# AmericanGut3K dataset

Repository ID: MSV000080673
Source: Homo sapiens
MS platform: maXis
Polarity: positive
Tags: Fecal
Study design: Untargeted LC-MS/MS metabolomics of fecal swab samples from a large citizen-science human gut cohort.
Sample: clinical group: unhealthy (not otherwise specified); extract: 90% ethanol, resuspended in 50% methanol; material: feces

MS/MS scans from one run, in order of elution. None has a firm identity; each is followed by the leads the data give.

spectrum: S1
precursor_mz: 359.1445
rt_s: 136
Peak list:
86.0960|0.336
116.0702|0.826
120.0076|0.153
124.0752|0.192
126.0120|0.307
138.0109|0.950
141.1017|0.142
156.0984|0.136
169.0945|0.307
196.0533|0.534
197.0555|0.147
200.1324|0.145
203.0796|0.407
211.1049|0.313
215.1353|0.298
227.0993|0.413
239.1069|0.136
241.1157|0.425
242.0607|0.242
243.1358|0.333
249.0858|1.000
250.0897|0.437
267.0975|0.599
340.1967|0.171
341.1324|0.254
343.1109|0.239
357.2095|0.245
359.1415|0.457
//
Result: Mass differences fit H2O to 341.1324. Fragments with one fitting formula: 116.0702 C5H10NO2+, 86.0960 C5H12N+.

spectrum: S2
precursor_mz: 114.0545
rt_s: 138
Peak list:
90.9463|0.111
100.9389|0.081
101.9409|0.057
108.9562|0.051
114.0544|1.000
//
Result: Best ion formula, uncertain: C5H8NO2+.

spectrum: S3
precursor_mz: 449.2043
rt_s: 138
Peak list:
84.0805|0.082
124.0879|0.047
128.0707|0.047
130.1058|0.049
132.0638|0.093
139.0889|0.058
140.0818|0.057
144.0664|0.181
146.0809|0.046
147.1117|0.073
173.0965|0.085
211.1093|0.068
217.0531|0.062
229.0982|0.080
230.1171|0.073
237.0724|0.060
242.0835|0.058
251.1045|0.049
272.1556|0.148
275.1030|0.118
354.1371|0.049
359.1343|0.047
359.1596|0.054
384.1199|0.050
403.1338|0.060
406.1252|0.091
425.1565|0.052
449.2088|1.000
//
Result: Fragments with one fitting formula: 147.1117 C6H15N2O2+, 146.0809 C6H12NO3+, 84.0805 C5H10N+.

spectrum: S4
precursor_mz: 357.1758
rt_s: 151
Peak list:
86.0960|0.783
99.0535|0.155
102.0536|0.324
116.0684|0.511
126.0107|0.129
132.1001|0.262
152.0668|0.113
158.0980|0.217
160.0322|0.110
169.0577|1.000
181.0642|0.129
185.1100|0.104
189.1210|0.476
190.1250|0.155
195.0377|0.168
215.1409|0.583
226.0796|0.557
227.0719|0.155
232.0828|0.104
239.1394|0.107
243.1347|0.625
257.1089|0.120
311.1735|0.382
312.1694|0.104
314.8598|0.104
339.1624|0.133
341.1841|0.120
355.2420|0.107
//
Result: Best ion formula, uncertain: C15H25N4O6+.
Peak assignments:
m/z 86.0960 C5H12N+
m/z 152.0668 C3H10N3O4+
m/z 181.0642 C13H9O+
m/z 215.1409 C13H17N3+•
m/z 232.0828 C9H14NO6+
m/z 239.1394 C12H19N2O3+
m/z 243.1347 C11H19N2O4+

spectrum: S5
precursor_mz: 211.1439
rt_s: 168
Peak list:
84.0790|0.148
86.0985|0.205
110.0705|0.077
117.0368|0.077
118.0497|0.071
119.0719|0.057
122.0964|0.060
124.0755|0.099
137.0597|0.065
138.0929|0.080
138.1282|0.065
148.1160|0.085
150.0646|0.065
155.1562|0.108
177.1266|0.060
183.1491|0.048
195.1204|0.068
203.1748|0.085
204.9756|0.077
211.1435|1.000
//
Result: C11H19N2O2+; most likely C11H18N2O2 as [M+H]+. No structure assigned.

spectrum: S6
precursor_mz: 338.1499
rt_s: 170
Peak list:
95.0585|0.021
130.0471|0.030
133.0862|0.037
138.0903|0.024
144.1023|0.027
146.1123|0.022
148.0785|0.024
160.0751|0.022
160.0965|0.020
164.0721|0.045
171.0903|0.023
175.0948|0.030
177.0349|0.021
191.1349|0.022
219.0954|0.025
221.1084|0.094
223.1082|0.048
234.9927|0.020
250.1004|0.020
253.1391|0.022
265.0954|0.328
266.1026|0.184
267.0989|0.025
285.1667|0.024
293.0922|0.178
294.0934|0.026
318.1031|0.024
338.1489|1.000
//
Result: [M+H]+ of C19H19N3O3; probably Zolpidem carboxylic acid, Cc1ccc2nc(-c3ccc(C(=O)O)cc3)c(CC(=O)N(C)C)n2c1 or a near isomer. Likely class: Azoles.
Peak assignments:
m/z 138.0903 C8H12NO+
m/z 144.1023 C7H14NO2+
m/z 160.0751 C10H10NO+
m/z 160.0965 C7H14NO3+
m/z 171.0903 C11H11N2+
m/z 221.1084 C15H13N2+
m/z 223.1082 C11H15N2O3+
m/z 265.0954 C16H13N2O2+
m/z 266.1026 C16H14N2O2+•
m/z 293.0922 C17H13N2O3+
m/z 338.1489 C19H20N3O3+ precursor
Structure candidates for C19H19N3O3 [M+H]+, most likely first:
0.22 Zolpidem carboxylic acid, Cc1ccc2nc(-c3ccc(C(=O)O)cc3)c(CC(=O)N(C)C)n2c1
0.12 Cc1ccc(-c2nc3ccc(C(=O)O)cn3c2CC(=O)N(C)C)cc1
0.03 Cc1ccc(-c2nc3cc(C(=O)O)ccn3c2CC(=O)N(C)C)cc1 (in silico)
0.03 Cc1ccn2c(CC(=O)N(C)C)c(-c3ccc(C(=O)O)cc3)nc2c1 (in silico)
0.60 not listed

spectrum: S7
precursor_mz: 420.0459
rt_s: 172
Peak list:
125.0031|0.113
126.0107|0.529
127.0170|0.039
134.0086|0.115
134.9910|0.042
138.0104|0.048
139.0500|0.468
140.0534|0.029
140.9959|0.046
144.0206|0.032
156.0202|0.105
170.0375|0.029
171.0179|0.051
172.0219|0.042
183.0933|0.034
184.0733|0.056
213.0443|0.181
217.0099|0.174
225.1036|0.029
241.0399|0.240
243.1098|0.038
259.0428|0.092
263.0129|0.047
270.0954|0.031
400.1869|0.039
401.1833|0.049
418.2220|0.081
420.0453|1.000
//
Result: Formula candidates: C15H13F3N3O6S+ (89% of fragment height).

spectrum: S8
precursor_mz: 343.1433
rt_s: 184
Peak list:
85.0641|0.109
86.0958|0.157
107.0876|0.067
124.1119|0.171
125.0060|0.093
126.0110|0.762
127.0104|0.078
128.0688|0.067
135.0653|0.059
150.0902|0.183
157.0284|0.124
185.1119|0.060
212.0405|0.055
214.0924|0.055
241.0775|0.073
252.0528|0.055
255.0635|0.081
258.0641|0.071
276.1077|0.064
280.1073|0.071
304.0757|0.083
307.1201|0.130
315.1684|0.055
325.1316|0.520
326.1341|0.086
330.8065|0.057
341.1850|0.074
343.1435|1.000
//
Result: Mass differences fit H2O to 325.1316. Fragments with one fitting formula: 124.1119 C8H14N+, 86.0958 C5H12N+.
